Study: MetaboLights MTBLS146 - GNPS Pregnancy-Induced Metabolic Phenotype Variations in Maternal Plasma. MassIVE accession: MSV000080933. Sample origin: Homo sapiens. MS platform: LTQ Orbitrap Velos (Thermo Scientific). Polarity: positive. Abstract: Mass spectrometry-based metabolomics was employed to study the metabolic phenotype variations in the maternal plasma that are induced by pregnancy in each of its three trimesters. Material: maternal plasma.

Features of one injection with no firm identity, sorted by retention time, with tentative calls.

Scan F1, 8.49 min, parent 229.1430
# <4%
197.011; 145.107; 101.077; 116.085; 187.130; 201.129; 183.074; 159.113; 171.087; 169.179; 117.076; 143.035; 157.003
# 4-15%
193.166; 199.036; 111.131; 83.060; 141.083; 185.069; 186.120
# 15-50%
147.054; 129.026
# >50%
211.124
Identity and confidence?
Tentative composition C12H21O4+. A better scan would help confirm this. Some main peaks are unassigned, so the spectrum may be mixed.

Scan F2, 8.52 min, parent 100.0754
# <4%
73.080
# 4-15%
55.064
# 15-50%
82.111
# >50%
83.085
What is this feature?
Tentative composition C5H10NO+. Some main peaks are unassigned, so the spectrum may be mixed.

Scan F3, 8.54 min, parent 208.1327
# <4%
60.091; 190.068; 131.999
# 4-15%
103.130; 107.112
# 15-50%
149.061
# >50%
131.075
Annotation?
Tentative composition C12H18NO2+. Some main peaks are unassigned, so the spectrum may be mixed.

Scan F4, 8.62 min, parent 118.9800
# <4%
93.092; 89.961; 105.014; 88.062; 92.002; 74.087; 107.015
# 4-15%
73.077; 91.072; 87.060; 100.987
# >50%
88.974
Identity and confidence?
Reads as inorganic or metal-containing ion. A better scan would help confirm this. (p = 0.78)

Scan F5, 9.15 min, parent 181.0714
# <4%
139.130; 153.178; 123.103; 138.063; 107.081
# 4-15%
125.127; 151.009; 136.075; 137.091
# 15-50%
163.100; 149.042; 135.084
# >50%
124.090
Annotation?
The ion is C7H9N4O2+. A better scan would help confirm this. Some main peaks are unassigned, so the spectrum may be mixed.

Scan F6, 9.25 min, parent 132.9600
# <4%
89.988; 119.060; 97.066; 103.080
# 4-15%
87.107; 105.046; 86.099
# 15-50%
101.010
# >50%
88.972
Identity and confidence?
Reads as inorganic or metal-containing ion. A better scan would help confirm this. (p = 0.78)

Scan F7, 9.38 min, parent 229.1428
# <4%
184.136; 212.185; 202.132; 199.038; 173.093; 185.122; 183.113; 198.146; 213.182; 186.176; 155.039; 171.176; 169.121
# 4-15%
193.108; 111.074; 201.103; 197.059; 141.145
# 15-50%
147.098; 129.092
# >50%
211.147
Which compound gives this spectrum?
Tentative composition C12H21O4+. A better scan would help confirm this. Some main peaks are unassigned, so the spectrum may be mixed.

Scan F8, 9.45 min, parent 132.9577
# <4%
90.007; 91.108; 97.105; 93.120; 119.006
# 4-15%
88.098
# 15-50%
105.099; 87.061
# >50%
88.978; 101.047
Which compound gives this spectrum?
Reads as inorganic or metal-containing ion. A better scan would help confirm this. (p = 0.66)
